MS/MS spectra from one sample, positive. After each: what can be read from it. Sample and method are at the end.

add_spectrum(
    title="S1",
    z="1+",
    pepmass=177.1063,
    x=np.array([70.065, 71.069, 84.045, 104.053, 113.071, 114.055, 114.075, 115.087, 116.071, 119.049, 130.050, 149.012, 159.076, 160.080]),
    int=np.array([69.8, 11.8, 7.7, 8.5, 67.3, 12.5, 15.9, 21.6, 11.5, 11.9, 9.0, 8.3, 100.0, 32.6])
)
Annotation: Likely Citrulline, NC(=O)NCCCC(N)C(=O)O (C6H13N3O3, [M+H]+). The selected precursor is its M+1 isotope peak. It comes off at 0.8 min.

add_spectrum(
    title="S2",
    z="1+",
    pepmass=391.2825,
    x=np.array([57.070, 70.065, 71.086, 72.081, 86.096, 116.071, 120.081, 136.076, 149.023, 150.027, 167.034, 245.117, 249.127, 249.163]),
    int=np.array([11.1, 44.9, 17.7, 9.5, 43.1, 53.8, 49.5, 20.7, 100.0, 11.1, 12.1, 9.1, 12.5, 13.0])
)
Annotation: By mass alone: 120.081 C8H10N+, 116.071 C5H10NO2+, 86.096 C5H12N+, 72.081 C4H10N+, 71.086 C5H11+, 70.065 C4H8N+, 57.070 C4H9+. It comes off at 1.8 min.

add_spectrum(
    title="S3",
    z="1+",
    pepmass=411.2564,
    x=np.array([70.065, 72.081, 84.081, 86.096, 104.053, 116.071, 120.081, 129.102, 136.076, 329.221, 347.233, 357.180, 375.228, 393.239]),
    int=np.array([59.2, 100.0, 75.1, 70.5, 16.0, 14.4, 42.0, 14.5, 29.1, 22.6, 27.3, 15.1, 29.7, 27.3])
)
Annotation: By mass alone: 120.081 C8H10N+, 116.071 C5H10NO2+, 86.096 C5H12N+, 84.081 C5H10N+, 72.081 C4H10N+, 70.065 C4H8N+. It comes off at 2.3 min.

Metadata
Sample origin: Mus musculus
Acquired on: Q-Exactive
Preparation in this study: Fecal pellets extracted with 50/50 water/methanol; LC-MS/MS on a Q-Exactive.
Sample metadata: material: feces; medium: high-fat diet; setting: In chamber; cage: 2; latitude and longitude as deposited: 32.84 N, 117.26 W; extract: 50/50 water/methanol; treatment: intermittent hypoxia (IHH); time: collection 10; dose: 8 weeks; genotype: LDLR knockout
Dataset: Mouse Fecal Metabolites
Accession: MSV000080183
